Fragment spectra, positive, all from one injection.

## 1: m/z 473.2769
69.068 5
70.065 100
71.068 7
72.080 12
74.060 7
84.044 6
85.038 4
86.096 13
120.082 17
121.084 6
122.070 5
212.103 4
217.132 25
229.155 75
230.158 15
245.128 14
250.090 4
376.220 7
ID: Ion C25H37N4O5+, likely [M+H]+ of C25H36N4O5; structure open. Elutes at 570 s.
Structure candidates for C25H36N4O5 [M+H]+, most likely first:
CCC(C)C(NC(=O)C1CCCN1C(=O)C(Cc1ccccc1)NC(=O)C1CCCN1)C(=O)O (in silico) 0.16
CC(C)CC(NC(=O)C1CCCN1C(=O)C(Cc1ccccc1)NC(=O)C1CCCN1)C(=O)O (in silico) 0.05
none of these 0.79
Annotated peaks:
70.065 = C4H8N+
72.080 = C4H10N+
74.060 = C3H8NO+
84.044 = C4H6NO+
86.096 = C5H12N+
120.082 = C8H10N+
229.155 = C11H21N2O3+
245.128 = C14H17N2O2+

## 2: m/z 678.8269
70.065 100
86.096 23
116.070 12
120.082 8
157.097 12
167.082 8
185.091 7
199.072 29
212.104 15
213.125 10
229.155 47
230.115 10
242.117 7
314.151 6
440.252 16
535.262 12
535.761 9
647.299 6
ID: Fragments with one fitting formula: 120.082 C8H10N+, 86.096 C5H12N+, 70.065 C4H8N+. Possible markers: 86.096 (leucine or isoleucine immonium), 70.065 (proline immonium). Elutes at 596 s.

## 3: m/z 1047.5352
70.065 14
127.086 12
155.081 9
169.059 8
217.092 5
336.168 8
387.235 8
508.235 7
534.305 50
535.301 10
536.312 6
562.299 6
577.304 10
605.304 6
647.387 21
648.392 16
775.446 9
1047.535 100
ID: Fragments with one fitting formula: 70.065 C4H8N+. Possible markers: 70.065 (proline immonium). Elutes at 577 s.

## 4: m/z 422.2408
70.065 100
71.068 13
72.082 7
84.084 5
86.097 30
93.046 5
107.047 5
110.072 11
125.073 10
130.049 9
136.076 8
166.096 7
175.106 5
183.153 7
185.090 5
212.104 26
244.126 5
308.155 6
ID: Ion formula probably C20H32N5O5+. This scan alone may not settle the call. Elutes at 489 s.
Annotated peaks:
70.065 = C4H8N+
72.082 = C4H10N+
86.097 = C5H12N+
110.072 = C5H8N3+
130.049 = C5H8NO3+
136.076 = C8H10NO+

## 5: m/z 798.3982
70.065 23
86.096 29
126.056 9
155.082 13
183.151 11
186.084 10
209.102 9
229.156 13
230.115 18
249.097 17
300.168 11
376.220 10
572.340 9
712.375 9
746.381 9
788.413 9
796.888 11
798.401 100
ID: Fragments with one fitting formula: 155.082 C7H11N2O2+, 126.056 C6H8NO2+, 70.065 C4H8N+. Possible markers: 70.065 (proline immonium). Elutes at 614 s.

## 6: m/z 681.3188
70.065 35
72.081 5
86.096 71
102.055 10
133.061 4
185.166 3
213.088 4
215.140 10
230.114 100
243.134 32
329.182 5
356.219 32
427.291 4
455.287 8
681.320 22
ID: Fragments with one fitting formula: 102.055 C4H8NO2+, 86.096 C5H12N+, 70.065 C4H8N+. Possible markers: 86.096 (leucine or isoleucine immonium), 70.065 (proline immonium). Elutes at 493 s.

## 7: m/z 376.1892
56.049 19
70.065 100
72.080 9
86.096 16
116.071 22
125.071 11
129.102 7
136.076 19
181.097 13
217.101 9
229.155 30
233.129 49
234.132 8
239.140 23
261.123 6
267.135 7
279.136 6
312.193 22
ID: Ion C16H30N3O5S+, likely [M+H]+ of C16H29N3O5S; structure open. Elutes at 385 s.
Annotated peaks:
56.049 = C3H6N+
70.065 = C4H8N+
72.080 = C4H10N+
86.096 = C5H12N+
116.071 = C5H10NO2+
125.071 = C6H9N2O+
129.102 = C6H13N2O+
136.076 = C8H10NO+
181.097 = C9H13N2O2+
217.101 = C9H17N2O2S+
229.155 = C11H21N2O3+
233.129 = C13H17N2O2+
239.140 = C12H19N2O3+
261.123 = C14H17N2O3+
267.135 = C13H19N2O4+
312.193 = C15H26N3O4+ (CH4OS lost)

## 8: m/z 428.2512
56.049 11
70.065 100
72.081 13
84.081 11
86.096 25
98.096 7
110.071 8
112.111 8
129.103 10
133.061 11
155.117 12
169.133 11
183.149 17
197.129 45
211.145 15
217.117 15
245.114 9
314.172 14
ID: Fragments with one fitting formula: 129.103 C6H13N2O+, 110.071 C5H8N3+, 98.096 C6H12N+, 86.096 C5H12N+, 84.081 C5H10N+, 72.081 C4H10N+, 70.065 C4H8N+, 56.049 C3H6N+. Possible markers: 86.096 (leucine or isoleucine immonium), 70.065 (proline immonium). Elutes at 394 s.

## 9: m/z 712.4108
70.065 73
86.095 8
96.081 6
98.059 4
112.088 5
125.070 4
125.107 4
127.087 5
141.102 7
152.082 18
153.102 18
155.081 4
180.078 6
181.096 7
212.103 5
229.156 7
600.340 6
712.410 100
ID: Fragments with one fitting formula: 152.082 C7H10N3O+, 127.087 C6H11N2O+, 96.081 C6H10N+, 70.065 C4H8N+. Possible markers: 70.065 (proline immonium). Elutes at 540 s.

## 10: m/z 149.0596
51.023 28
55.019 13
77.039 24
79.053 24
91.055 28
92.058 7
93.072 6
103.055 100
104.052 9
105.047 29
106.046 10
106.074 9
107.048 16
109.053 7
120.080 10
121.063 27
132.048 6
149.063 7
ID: Ion C9H9O2+, likely [M+H]+ of C9H8O2; structure open. Elutes at 214 s.
Annotated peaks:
51.023 = C4H3+ (C5H6O2 lost)
55.019 = C3H3O+ (C6H6O lost)
77.039 = C6H5+ (C3H4O2 lost)
91.055 = C7H7+ (C2H2O2 lost)
103.055 = C8H7+ (CH2O2 lost)

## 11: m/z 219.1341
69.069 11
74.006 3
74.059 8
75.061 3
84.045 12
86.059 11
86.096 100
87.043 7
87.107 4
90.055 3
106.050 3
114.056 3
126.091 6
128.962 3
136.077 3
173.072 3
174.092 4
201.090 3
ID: Ion C9H19N2O4+, likely [M+H]+ of C9H18N2O4; structure open. Class: Carboxylic acids and derivatives. Elutes at 112 s.
Structure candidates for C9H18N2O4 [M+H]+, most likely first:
Leu-Ser, CC(C)CC(N)C(=O)NC(CO)C(=O)O 0.10
isoleucylserine, CCC(C)C(N)C(=O)NC(CO)C(=O)O 0.06
none of these 0.84
Annotated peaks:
69.069 = C5H9+
84.045 = C4H6NO+
86.059 = C4H8NO+
86.096 = C5H12N+
126.091 = C7H12NO+ (C2H7NO3 lost)

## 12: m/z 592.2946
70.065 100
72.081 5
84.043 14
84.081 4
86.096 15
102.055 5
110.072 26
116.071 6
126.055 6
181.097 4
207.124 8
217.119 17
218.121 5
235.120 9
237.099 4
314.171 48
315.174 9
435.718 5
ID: Fragments with one fitting formula: 126.055 C6H8NO2+, 116.071 C5H10NO2+, 86.096 C5H12N+, 72.081 C4H10N+, 70.065 C4H8N+. Possible markers: 70.065 (proline immonium). Elutes at 427 s.

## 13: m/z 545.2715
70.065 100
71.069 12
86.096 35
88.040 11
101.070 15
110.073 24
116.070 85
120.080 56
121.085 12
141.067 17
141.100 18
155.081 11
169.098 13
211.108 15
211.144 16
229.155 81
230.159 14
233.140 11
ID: Fragments with one fitting formula: 120.080 C8H10N+, 116.070 C5H10NO2+, 88.040 C3H6NO2+, 86.096 C5H12N+, 70.065 C4H8N+. Possible markers: 120.080 (phenylalanine immonium), 86.096 (leucine or isoleucine immonium), 70.065 (proline immonium). Elutes at 627 s.

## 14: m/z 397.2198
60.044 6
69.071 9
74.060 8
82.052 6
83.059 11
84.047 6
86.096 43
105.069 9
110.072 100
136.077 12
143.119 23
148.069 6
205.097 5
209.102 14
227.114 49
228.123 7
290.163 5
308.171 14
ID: Ion formula probably C17H29N6O5+. Elutes at 287 s.
Annotated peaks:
60.044 = C2H6NO+
69.071 = C5H9+
74.060 = C3H8NO+
86.096 = C5H12N+
105.069 = C8H9+
110.072 = C5H8N3+
136.077 = C8H10NO+
205.097 = C11H13N2O2+
227.114 = C9H15N4O3+
228.123 = C11H18NO4+
308.171 = C14H22N5O3+ (C3H7NO2 lost)

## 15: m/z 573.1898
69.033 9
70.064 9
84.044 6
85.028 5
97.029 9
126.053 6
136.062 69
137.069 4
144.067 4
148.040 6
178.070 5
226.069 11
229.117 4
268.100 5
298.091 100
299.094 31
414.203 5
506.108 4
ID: Fragments with one fitting formula: 136.062 C5H6N5+, 97.029 C5H5O2+, 85.028 C4H5O2+, 84.044 C4H6NO+, 69.033 C4H5O+. Possible markers: 136.062 (protonated adenine). Elutes at 244 s.

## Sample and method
Source: Pseudomonas aeruginosa
Instrument: timsTOF Pro
Method: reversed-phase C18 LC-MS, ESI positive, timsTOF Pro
Time: grown to OD600 about 2
Material: bacterial cell pellet
Medium: LB medium
Strain: isolate F2059
Extract: methanol
Study: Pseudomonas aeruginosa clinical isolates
Tags: Pseudomonas aeruginosa
MassIVE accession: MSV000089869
